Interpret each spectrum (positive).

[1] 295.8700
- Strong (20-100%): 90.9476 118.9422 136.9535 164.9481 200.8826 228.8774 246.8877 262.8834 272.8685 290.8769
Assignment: Reads as inorganic or metal-containing ion. Eluted at 14.0 min.

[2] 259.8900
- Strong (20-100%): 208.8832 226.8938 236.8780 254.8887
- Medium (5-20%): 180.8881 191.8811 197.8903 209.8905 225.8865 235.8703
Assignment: Reads as inorganic or metal-containing ion. Eluted at 14.0 min.

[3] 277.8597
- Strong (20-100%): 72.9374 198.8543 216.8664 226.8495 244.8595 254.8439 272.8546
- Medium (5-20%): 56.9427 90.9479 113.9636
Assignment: Reads as inorganic or metal-containing ion. Eluted at 14.0 min.

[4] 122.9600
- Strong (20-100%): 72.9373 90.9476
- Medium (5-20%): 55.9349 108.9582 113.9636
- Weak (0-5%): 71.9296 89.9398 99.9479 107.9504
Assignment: Reads as inorganic or metal-containing ion. Eluted at 14.1 min.

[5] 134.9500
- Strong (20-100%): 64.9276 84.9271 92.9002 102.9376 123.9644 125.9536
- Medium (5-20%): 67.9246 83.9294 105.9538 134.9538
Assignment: Reads as inorganic or metal-containing ion. Eluted at 14.1 min.

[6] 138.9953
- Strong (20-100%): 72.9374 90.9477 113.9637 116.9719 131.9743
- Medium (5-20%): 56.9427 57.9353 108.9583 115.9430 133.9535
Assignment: Reads as inorganic or metal-containing ion. Eluted at 14.1 min.

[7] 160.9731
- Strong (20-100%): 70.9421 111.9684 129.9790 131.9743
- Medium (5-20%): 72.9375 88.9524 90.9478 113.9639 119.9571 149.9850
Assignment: Reads as inorganic or metal-containing ion. Eluted at 14.1 min.

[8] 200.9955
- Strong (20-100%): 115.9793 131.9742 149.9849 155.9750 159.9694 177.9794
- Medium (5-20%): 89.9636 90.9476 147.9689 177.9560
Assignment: Reads as inorganic or metal-containing ion. Eluted at 14.1 min.

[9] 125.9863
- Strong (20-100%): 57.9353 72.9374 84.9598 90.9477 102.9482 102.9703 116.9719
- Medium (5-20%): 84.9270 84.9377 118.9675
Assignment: Reads as inorganic or metal-containing ion. Eluted at 14.2 min.

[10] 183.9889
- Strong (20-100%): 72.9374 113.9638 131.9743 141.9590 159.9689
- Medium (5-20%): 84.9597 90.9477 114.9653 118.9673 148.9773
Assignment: Reads as inorganic or metal-containing ion. Eluted at 14.3 min.

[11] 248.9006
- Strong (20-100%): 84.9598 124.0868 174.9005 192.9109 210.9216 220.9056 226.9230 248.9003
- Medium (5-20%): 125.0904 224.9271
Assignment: Reads as inorganic or metal-containing ion. Eluted at 14.3 min.

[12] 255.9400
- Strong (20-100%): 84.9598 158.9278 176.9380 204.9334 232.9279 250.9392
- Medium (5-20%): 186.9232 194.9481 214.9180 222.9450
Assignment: Reads as inorganic or metal-containing ion. Eluted at 14.4 min.

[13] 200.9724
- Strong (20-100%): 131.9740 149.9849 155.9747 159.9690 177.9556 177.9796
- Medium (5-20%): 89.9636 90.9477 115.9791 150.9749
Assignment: Reads as inorganic or metal-containing ion. Eluted at 14.4 min.

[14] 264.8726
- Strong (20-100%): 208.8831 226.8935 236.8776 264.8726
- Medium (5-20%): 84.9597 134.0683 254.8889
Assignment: Reads as inorganic or metal-containing ion. Eluted at 14.5 min.

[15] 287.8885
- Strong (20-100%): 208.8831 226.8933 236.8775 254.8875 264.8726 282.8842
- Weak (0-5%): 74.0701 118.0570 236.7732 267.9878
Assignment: Reads as inorganic or metal-containing ion. Eluted at 14.5 min.

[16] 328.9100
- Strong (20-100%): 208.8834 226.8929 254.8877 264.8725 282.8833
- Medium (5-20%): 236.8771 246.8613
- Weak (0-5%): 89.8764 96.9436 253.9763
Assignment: Reads as inorganic or metal-containing ion. Eluted at 14.5 min.

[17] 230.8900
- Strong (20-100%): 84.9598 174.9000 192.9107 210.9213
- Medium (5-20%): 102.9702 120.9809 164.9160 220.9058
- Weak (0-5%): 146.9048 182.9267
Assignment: Reads as inorganic or metal-containing ion. Eluted at 14.5 min.

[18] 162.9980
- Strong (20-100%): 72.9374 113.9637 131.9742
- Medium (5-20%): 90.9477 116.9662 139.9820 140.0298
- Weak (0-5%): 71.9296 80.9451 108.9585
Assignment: Reads as inorganic or metal-containing ion. Eluted at 14.5 min.

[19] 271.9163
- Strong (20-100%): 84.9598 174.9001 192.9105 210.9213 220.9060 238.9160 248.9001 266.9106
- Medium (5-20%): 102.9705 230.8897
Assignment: Reads as inorganic or metal-containing ion. Eluted at 14.6 min.

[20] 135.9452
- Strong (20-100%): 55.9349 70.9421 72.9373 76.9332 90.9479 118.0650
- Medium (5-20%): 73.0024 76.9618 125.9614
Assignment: Reads as inorganic or metal-containing ion. Eluted at 14.6 min.

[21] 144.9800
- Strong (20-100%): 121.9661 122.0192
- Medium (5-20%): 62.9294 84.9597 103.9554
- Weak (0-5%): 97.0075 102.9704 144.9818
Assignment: Reads as inorganic or metal-containing ion. Eluted at 15.0 min.

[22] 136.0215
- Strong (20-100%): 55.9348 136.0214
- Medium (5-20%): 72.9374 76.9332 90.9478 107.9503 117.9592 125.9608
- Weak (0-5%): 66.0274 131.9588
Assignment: Reads as inorganic or metal-containing ion. Eluted at 15.1 min.

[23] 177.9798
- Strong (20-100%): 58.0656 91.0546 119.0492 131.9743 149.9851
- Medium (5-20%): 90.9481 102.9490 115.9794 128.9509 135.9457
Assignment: Reads as inorganic or metal-containing ion. Eluted at 15.2 min.

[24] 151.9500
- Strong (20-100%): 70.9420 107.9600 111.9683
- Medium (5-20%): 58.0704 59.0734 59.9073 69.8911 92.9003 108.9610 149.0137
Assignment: Reads as inorganic or metal-containing ion. Eluted at 15.3 min.

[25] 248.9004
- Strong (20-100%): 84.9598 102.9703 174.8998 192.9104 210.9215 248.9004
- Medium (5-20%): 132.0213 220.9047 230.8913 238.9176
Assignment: Reads as inorganic or metal-containing ion. Eluted at 15.3 min.

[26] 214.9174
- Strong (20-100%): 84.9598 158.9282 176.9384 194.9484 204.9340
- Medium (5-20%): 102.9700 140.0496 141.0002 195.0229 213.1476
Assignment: Reads as inorganic or metal-containing ion. Eluted at 15.4 min.

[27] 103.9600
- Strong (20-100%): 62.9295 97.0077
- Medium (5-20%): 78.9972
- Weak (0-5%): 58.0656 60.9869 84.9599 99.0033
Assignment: Reads as inorganic or metal-containing ion. Eluted at 15.5 min.

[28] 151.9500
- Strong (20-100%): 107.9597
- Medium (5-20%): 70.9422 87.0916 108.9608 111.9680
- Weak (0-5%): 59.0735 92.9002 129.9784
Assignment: Reads as inorganic or metal-containing ion. Eluted at 15.8 min.

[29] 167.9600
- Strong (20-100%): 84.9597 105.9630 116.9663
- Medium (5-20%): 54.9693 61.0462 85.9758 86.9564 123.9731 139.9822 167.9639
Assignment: Reads as inorganic or metal-containing ion. Eluted at 15.8 min.

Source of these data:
Mass spectrometer: Q Exactive
This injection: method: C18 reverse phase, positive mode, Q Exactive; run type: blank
Study: ONR Primary - Stool
Tags: GNPS, stool, sleep, metabolomics
MassIVE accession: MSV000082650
